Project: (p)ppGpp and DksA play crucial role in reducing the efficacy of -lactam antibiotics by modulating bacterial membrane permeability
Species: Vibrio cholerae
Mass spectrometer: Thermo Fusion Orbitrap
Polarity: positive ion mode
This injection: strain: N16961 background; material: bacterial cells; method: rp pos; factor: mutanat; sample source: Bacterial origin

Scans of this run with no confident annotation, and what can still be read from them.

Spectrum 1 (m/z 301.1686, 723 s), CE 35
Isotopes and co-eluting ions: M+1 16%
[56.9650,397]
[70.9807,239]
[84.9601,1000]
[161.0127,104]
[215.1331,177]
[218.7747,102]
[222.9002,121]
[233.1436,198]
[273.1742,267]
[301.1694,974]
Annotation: Reads as calcium adduct ion (CaC14H29O4+). Confidence 0.53.

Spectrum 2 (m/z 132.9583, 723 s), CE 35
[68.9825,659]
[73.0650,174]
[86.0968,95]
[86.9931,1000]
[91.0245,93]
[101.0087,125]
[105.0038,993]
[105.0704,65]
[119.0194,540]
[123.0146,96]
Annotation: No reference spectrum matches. No formula scored well. The spectrum may be mixed.

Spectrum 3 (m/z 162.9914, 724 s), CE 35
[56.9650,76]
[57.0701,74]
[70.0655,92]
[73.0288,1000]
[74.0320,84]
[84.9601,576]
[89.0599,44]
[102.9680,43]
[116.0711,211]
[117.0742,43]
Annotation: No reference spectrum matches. No formula scored well. The spectrum may be mixed.

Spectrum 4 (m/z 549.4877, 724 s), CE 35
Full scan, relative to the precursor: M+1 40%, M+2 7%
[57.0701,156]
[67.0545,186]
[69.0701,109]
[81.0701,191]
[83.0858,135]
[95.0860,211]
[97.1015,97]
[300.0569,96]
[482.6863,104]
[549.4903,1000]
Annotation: Ion formula probably C35H65O4+. Confidence 0.61.
Peak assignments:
- 549.4903 C35H65O4+ (precursor)
- 97.1015 C7H13+
- 95.0860 C7H11+
- 83.0858 C6H11+
- 81.0701 C6H9+
- 69.0701 C5H9+
- 67.0545 C5H7+
- 57.0701 C4H9+

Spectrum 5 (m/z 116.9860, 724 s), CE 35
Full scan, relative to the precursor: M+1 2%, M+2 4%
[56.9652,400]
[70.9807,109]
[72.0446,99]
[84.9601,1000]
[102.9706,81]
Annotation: Reads as inorganic or metal-containing ion. Confidence 0.80.

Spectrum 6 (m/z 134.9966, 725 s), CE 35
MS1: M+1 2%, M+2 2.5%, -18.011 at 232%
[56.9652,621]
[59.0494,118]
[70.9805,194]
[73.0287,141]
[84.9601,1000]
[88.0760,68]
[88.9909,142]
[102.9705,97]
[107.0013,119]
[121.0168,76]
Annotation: Reads as metal adduct ion. Confidence 0.85.

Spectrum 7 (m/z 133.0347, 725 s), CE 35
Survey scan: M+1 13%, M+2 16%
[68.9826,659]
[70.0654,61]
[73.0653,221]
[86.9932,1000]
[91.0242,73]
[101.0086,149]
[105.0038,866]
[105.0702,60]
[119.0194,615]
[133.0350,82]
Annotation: Reads as magnesium adduct ion (MgC3H9O4+). Confidence 0.97.

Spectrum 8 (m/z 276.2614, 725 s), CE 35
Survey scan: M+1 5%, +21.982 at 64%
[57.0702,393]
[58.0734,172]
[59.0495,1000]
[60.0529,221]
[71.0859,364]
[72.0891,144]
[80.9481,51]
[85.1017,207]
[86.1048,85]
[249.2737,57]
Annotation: Ion C16H35O3+, likely [M+H]+ of C16H34O3; structure open. What was isolated is the M+1 isotope of that ion. Confidence 0.92.

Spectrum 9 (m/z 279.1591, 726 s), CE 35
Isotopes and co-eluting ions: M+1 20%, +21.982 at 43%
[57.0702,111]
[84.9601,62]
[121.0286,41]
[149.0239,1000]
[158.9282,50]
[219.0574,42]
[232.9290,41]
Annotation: Likely Dibutyl phthalate, CCCCOC(=O)c1ccccc1C(=O)OCCCC or a close isomer (C16H22O4, [M+H]+). Likely class: Benzene and substituted derivatives. Confidence 0.81.
Chance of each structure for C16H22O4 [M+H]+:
- Dibutyl phthalate, CCCCOC(=O)c1ccccc1C(=O)OCCCC 0.81
- Diisobutyl phthalate, CC(C)COC(=O)c1ccccc1C(=O)OCC(C)C 0.06
- something else 0.13
Peak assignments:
- 149.0239 C8H5O3+
- 121.0286 C7H5O2+
- 57.0702 C4H9+

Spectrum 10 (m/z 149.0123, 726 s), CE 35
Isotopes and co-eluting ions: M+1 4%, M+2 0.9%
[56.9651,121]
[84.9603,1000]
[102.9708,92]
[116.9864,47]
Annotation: Reads as calcium adduct ion (CaC3H9O4+). Confidence 0.96.

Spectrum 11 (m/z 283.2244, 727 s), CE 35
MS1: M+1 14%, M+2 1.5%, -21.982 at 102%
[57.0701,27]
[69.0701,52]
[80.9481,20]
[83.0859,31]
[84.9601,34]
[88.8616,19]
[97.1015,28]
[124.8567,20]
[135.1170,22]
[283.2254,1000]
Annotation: Composition C15H32NaO3+; not identified further. Another ion of the same compound would help confirm this.

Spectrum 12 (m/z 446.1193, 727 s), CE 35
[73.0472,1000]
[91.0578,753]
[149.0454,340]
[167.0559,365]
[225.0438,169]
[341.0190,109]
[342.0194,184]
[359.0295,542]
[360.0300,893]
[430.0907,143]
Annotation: Reads as siloxane background ion. Confidence 0.95.

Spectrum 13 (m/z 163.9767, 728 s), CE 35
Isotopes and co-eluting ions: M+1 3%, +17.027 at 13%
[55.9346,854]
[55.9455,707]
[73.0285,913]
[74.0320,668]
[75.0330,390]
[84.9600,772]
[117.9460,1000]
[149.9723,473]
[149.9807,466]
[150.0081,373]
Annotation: Reads as inorganic or metal-containing ion. Confidence 0.65.

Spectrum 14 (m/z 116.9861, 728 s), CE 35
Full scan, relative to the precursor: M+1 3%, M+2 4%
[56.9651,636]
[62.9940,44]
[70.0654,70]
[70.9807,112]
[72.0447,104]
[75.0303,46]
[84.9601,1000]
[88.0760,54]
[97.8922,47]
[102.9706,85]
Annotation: Reads as inorganic or metal-containing ion. Confidence 0.80.

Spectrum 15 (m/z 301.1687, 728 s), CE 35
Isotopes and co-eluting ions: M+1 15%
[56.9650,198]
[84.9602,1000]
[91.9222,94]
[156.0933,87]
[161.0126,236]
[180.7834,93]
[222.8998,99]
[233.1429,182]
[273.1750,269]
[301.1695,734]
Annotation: Reads as calcium adduct ion (CaC14H29O4+). Confidence 0.53.

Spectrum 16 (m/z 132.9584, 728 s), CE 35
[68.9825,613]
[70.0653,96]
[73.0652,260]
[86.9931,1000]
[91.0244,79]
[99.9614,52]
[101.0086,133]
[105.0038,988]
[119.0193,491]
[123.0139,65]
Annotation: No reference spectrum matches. No formula scored well. The spectrum may be mixed.

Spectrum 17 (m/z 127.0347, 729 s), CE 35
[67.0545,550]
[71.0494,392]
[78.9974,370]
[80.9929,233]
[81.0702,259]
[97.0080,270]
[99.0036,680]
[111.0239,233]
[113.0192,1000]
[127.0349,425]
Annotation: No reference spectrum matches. No formula scored well. Mass differences fit C2H4 to 99.0036, C2H6O to 80.9929. Fragments with one fitting formula: 67.0545 C5H7+.

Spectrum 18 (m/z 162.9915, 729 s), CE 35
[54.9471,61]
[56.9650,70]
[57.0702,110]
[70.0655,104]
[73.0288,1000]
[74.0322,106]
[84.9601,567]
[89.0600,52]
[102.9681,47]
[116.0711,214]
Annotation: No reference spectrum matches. No formula scored well. The spectrum may be mixed.

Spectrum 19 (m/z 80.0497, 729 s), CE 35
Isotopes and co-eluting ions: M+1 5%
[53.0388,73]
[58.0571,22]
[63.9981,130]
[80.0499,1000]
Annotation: Ion formula probably C5H6N+.

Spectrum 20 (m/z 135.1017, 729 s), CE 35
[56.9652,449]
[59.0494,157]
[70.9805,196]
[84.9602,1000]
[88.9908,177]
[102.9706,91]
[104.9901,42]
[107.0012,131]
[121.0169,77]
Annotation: Ion formula probably C6H15O3+. Some main peaks are unassigned, so the spectrum may be mixed. The spectrum may be mixed.

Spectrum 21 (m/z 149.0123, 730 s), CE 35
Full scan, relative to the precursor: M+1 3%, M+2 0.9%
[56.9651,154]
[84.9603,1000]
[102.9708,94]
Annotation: Reads as calcium adduct ion (CaC3H9O4+). Confidence 0.96.

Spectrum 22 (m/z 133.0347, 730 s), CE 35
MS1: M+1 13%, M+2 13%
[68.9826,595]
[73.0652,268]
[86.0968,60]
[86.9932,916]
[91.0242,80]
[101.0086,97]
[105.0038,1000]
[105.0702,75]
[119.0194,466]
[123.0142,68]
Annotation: Reads as magnesium adduct ion (MgC3H9O4+). Confidence 0.97.

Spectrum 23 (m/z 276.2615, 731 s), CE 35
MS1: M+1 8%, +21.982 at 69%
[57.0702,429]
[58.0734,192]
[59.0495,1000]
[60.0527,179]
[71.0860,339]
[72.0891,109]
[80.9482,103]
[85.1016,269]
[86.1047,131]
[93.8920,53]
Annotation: Ion C16H35O3+, likely [M+H]+ of C16H34O3; structure open. What was isolated is the M+1 isotope of that ion. Confidence 0.92.

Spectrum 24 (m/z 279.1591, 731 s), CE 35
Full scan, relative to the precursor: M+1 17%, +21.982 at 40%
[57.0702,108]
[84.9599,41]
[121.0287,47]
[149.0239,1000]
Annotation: Likely Dibutyl phthalate, CCCCOC(=O)c1ccccc1C(=O)OCCCC or a close isomer (C16H22O4, [M+H]+). Confidence 0.81.
Chance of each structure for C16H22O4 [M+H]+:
- Dibutyl phthalate, CCCCOC(=O)c1ccccc1C(=O)OCCCC 0.81
- Diisobutyl phthalate, CC(C)COC(=O)c1ccccc1C(=O)OCC(C)C 0.06
- something else 0.13
Peak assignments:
- 149.0239 C8H5O3+
- 121.0287 C7H5O2+
- 57.0702 C4H9+

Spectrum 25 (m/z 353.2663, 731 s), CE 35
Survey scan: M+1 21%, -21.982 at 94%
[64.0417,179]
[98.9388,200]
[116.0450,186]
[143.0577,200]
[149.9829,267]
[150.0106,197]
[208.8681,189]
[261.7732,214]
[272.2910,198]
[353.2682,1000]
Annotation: Composition C19H38NaO4+; not identified further. Another ion of the same compound would help confirm this. Some main peaks are unassigned, so the spectrum may be mixed.

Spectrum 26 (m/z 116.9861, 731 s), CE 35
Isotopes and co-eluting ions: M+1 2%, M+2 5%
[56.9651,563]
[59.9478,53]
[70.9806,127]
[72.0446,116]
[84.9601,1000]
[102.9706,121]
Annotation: Reads as inorganic or metal-containing ion. Confidence 0.80.

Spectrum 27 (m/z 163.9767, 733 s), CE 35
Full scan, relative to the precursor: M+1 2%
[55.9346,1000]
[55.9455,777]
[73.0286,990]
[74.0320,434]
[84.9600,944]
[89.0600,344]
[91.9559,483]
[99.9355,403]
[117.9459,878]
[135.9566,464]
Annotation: Reads as inorganic or metal-containing ion. A better scan would help confirm this. Confidence 0.78.

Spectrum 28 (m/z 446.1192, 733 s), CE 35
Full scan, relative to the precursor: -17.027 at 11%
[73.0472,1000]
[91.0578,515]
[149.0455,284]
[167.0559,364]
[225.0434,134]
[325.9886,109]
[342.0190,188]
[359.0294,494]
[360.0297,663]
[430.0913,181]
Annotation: Reads as siloxane background ion. Confidence 0.95.

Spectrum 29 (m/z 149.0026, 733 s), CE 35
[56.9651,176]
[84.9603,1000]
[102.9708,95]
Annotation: Reads as inorganic or metal-containing ion. Confidence 0.80. The spectrum may be mixed.

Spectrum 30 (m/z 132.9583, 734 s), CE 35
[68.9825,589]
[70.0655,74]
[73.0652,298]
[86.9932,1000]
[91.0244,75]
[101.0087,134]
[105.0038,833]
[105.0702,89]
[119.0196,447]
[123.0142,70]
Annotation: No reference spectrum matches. No formula scored well. The spectrum may be mixed.

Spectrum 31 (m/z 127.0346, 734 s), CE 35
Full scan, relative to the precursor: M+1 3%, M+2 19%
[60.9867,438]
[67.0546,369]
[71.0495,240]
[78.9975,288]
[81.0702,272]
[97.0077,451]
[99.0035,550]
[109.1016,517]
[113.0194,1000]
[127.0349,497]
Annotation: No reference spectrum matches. No formula scored well. Mass differences fit C2H4 to 99.0035. Fragments with one fitting formula: 67.0546 C5H7+.

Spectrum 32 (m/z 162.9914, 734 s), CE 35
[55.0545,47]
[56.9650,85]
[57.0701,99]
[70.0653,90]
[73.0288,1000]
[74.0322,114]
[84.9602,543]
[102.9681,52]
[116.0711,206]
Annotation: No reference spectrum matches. No formula scored well. The spectrum may be mixed.

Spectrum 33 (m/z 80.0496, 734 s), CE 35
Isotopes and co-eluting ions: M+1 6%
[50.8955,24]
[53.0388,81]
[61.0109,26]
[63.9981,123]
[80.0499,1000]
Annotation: Ion formula probably C5H6N+.

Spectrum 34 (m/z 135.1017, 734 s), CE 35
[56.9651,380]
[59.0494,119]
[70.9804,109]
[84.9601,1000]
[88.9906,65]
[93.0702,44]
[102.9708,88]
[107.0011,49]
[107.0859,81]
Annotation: Ion formula probably C6H15O3+. Some main peaks are unassigned, so the spectrum may be mixed. The spectrum may be mixed.
